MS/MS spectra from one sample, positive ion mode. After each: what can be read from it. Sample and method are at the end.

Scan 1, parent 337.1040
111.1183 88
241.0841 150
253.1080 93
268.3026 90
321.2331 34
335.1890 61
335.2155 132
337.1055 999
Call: Tentative composition C18H18NaO5+. tR 8.2 min.

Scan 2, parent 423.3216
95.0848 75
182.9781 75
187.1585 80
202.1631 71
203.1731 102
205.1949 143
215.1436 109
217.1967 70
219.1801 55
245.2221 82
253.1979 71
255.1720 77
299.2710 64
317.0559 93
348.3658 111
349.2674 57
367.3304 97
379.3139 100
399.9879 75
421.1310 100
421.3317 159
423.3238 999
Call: Tentative composition C29H43O2+. This scan alone may not settle the call. tR 8.3 min.

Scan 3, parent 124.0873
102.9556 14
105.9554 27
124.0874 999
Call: Tentative composition C6H10N3+. This scan alone may not settle the call. tR 8.3 min.

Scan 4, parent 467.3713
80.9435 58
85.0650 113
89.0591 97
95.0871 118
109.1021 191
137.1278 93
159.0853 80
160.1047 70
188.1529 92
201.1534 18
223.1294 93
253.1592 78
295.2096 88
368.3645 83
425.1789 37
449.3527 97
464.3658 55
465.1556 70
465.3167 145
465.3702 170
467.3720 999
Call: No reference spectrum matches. Formula: undetermined. Low-mass fragments fit 109.1021 C8H13+, 89.0591 C4H9O2+. Often a marker: 89.0591 (polyethylene glycol unit); isomers are possible. tR 8.2 min.

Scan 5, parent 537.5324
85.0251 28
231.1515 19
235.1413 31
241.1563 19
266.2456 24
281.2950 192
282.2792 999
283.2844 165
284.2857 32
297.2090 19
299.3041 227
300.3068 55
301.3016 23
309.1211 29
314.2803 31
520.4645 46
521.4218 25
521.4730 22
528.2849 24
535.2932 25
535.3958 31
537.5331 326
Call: Tentatively N-[2-(hexadecanoylamino)ethyl]hexadecanamide, CCCCCCCCCCCCCCCC(=O)NCCNC(=O)CCCCCCCCCCCCCCC or a related isomer (C34H68N2O2, [M+H]+). Class: Fatty Acyls. Estimated probability 0.65. tR 8.4 min.
Possible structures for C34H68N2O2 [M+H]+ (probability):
  0.65 N-[2-(hexadecanoylamino)ethyl]hexadecanamide, CCCCCCCCCCCCCCCC(=O)NCCNC(=O)CCCCCCCCCCCCCCC
  0.35 none of these
Peaks:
  537.5331 C34H69N2O2+ (precursor)
  299.3041 C18H39N2O+
  282.2792 C18H36NO+
  281.2950 C18H37N2+

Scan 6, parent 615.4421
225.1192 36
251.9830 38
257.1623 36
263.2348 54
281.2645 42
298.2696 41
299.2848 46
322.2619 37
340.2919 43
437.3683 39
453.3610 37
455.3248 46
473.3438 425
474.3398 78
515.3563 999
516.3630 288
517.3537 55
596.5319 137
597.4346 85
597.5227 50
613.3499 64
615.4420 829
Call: Tentative composition C34H63O9+. This scan alone may not settle the call. Estimated probability 0.71. tR 8.4 min.
Possible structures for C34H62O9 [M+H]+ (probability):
  0.11 CCCCCCCCCCCCOCCOCCOCCOCCOCCOCCOCCOCCOc1ccccc1
  0.89 none of these
Peaks:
  615.4420 C34H63O9+ (precursor)
  597.4346 C34H61O8+ (loss of H2O)
  517.3537 C31H49O6+ (loss of C3H14O3)
  515.3563 C28H51O8+ (loss of C6H12O)
  473.3438 C26H49O7+ (loss of C8H14O2)
  263.2348 C18H31O+

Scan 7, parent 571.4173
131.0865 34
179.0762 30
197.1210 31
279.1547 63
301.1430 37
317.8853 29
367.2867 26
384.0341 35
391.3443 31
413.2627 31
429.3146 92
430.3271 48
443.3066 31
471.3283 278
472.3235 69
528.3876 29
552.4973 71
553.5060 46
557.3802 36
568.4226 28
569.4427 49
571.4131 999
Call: Tentative composition C30H60NaO8+. Estimated probability 0.58. tR 8.5 min.
Peaks:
  571.4131 C30H60NaO8+ (precursor)
  471.3283 C24H48NaO7+ (loss of C6H12O)
  429.3146 C22H46NaO6+ (loss of C8H14O2)
  391.3443 C22H47O5+ (loss of C8H13NaO3)
  131.0865 C10H11+

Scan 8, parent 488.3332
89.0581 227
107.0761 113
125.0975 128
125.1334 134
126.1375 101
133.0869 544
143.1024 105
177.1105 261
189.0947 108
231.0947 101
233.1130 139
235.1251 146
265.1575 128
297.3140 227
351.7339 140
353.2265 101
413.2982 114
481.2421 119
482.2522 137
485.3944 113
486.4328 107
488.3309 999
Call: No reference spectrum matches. Formula: undetermined. Low-mass fragments fit 125.1334 C9H17+. tR 8.4 min.

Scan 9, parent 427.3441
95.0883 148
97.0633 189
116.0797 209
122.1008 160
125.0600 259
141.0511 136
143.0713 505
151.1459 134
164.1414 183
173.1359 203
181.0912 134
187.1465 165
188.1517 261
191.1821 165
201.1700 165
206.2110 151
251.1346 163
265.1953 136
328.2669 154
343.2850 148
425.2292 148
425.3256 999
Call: Tentative composition C25H47O5+. This scan alone may not settle the call. Much of the strong signal is not assigned to this ion. tR 8.3 min.

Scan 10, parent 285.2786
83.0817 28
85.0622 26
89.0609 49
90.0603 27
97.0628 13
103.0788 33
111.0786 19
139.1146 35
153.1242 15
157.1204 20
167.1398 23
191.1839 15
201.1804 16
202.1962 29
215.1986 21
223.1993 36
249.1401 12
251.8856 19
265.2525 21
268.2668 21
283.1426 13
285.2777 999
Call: Likely formula C18H36O2 ([M+H]+, ion C18H37O2+). tR 8.2 min.

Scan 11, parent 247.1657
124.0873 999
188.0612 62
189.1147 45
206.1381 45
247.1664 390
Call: Tentative composition C12H19N6+. Estimated probability 0.74. tR 8.3 min.
Peaks:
  247.1664 C12H19N6+ (precursor)
  206.1381 C10H16N5+ (loss of C2H3N)
  189.1147 C10H13N4+ (loss of C2H6N2)
  124.0873 C6H10N3+ (loss of C6H9N3)

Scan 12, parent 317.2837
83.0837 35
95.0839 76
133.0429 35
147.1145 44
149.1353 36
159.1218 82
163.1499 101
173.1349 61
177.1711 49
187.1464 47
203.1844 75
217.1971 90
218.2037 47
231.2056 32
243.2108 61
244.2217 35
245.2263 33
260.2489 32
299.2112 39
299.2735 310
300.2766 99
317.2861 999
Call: Ion formula C22H37O+; adduct and structure open. tR 8.3 min.

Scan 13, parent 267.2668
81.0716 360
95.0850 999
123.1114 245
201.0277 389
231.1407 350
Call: Ion formula C18H35O+; adduct and structure open. tR 8.2 min.

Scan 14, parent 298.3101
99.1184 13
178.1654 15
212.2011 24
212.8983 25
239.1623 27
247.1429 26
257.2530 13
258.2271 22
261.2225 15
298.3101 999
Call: Likely formula C19H39NO ([M+H]+, ion C19H40NO+). tR 8.3 min.

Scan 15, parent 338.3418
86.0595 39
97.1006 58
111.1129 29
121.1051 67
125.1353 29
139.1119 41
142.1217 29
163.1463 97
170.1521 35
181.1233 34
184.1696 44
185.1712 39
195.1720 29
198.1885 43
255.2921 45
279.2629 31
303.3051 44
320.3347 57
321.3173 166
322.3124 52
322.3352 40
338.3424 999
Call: Likely the lipid FA 22:1 amide (C22H43NO, [M+H]+). tR 8.5 min.

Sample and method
Organism or sample type: Homo sapiens
Mass spectrometer: maXis
Preparation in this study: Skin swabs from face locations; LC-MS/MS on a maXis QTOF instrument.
Run details: time: day 14, 88 hours after use; treatment: Colgate facial cleanser; material: facial skin swab
Data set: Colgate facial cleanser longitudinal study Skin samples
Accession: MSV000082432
